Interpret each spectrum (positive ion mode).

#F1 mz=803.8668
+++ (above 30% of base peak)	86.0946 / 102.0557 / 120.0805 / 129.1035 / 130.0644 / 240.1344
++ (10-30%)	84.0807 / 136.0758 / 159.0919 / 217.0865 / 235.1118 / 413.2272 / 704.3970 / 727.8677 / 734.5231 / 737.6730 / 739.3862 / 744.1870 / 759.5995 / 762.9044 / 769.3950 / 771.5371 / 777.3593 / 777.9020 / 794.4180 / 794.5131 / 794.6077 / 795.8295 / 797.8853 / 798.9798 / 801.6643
Fragments with one fitting formula: 102.0557 C4H8NO2+, 86.0946 C5H12N+, 84.0807 C5H10N+. Formula: undetermined. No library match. Retention 216 s.

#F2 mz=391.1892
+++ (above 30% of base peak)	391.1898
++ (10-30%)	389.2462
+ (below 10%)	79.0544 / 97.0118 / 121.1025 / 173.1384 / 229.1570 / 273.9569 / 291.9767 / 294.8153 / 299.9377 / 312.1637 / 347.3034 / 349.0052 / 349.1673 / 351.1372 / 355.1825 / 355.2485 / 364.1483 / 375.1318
Tentative composition C23H28NaO4+. This ion alone may not settle the call. Retention 252 s.

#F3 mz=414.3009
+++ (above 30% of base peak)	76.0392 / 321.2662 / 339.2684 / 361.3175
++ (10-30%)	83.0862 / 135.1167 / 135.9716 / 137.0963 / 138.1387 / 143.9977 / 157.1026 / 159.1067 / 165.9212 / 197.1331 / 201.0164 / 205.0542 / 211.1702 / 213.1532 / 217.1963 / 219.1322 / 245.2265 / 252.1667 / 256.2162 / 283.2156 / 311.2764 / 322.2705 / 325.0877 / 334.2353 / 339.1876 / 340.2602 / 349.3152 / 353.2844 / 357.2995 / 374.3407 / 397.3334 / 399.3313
Tentative composition C26H40NO3+. Retention 303 s.
Structure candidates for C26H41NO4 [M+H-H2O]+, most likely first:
  CC(CCC(=O)NCC(=O)O)C1CCC2C3CC=C4CC(O)CCC4(C)C3CCC12C (30%)
  none of these (70%)
Annotated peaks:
  353.2844 C25H37O+
  340.2602 C23H34NO+
  339.2684 C24H35O+
  334.2353 C20H32NO3+
  311.2764 C23H35+
  245.2265 C18H29+
  217.1963 C16H25+
  211.1702 C13H23O2+
  197.1331 C15H17+
  157.1026 C12H13+
  137.0963 C9H13O+
  135.1167 C10H15+
  83.0862 C6H11+
  76.0392 C2H6NO2+

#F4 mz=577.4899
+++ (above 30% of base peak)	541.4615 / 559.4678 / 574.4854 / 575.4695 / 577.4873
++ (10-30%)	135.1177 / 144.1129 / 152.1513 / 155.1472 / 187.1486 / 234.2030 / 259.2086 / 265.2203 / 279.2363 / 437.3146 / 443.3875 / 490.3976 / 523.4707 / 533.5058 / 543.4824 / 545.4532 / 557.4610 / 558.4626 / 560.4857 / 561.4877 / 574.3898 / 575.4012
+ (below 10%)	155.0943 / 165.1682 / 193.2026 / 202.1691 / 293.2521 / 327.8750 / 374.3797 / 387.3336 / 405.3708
Tentative composition C36H65O5+. This scan alone may not settle the call. Retention 366 s.

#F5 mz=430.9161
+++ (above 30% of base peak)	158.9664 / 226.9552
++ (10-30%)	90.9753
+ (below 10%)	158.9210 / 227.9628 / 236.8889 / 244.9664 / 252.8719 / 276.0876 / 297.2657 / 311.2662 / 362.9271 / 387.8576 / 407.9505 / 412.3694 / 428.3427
Reads as inorganic or metal-containing ion. Retention 450 s.

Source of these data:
Source: Homo sapiens
MS platform: maXis
Preparation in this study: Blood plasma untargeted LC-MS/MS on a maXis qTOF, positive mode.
Clinical group: before antibiotics
Treatment: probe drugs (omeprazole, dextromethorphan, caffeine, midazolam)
Method: LC-MS/MS positive mode maXis
Material: blood plasma
Time: 030 min after dosing
Dataset: INN - Drug Metabolism Blood
MassIVE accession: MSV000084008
